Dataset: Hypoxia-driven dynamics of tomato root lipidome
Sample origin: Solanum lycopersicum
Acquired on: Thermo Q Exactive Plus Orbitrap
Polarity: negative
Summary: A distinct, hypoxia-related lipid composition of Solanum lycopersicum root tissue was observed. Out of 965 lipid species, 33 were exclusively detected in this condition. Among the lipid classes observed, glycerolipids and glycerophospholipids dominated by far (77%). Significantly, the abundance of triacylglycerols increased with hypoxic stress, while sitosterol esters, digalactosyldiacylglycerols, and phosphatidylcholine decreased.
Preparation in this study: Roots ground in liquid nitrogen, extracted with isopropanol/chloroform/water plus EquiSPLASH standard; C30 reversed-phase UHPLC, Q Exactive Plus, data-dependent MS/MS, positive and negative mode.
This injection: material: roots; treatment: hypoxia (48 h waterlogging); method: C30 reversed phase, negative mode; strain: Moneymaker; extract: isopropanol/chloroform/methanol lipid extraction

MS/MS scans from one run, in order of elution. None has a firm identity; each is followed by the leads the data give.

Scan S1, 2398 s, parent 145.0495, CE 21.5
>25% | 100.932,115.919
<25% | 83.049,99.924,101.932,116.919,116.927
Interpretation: Likely inorganic or metal-containing ion. The spectrum may be mixed.

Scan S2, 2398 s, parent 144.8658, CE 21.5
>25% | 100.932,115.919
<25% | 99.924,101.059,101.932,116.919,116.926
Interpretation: Likely inorganic or metal-containing ion. The spectrum may be mixed.

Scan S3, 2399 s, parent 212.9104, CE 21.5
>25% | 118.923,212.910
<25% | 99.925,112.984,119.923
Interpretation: Likely inorganic or metal-containing ion.

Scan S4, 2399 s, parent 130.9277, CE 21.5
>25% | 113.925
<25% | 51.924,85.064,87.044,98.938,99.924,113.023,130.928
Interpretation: Likely inorganic or metal-containing ion.

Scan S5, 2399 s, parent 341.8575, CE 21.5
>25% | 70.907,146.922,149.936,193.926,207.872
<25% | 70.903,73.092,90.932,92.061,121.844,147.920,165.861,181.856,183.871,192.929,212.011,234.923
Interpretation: Likely inorganic or metal-containing ion.

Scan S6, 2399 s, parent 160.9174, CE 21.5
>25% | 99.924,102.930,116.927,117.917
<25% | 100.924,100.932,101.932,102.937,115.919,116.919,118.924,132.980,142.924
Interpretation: Likely inorganic or metal-containing ion. The spectrum may be mixed.

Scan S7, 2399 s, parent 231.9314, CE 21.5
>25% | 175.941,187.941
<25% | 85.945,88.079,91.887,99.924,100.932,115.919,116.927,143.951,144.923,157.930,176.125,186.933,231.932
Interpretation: Likely inorganic or metal-containing ion.

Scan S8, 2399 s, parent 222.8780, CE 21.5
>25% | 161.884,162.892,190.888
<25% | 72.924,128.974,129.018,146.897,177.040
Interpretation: Likely inorganic or metal-containing ion.

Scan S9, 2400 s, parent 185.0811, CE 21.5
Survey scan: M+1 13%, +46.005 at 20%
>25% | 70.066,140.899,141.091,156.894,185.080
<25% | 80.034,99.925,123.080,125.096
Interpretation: Neutral losses: CO2 to 141.091. Formula: undetermined. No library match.

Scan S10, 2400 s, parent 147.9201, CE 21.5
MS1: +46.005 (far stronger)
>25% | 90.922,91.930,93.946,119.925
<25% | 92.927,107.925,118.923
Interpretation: Likely inorganic or metal-containing ion.

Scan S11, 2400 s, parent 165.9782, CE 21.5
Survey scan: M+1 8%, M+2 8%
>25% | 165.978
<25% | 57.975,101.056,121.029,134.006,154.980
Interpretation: Likely inorganic or metal-containing ion. This scan alone may not settle the call.

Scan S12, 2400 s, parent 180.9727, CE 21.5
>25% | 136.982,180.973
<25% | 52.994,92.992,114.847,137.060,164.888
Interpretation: Likely inorganic or metal-containing ion.

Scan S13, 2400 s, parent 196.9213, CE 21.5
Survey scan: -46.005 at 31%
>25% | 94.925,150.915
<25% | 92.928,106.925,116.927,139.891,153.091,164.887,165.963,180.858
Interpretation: Likely inorganic or metal-containing ion.

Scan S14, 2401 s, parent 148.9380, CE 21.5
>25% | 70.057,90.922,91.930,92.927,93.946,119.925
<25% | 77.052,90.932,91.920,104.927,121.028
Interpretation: Likely inorganic or metal-containing ion. The spectrum may be mixed.

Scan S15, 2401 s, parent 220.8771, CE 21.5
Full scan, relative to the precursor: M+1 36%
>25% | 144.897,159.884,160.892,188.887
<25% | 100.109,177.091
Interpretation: Likely inorganic or metal-containing ion.

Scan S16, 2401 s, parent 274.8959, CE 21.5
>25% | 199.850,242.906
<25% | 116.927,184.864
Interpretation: Likely inorganic or metal-containing ion.

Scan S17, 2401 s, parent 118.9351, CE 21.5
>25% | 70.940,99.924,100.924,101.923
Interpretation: Likely inorganic or metal-containing ion. The spectrum may be mixed.

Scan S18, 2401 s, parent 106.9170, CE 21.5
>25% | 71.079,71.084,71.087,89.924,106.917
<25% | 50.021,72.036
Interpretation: Likely inorganic or metal-containing ion. This scan alone may not settle the call.

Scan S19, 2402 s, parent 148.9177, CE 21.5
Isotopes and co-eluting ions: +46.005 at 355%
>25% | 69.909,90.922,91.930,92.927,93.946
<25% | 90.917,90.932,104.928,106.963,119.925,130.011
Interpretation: Likely inorganic or metal-containing ion.
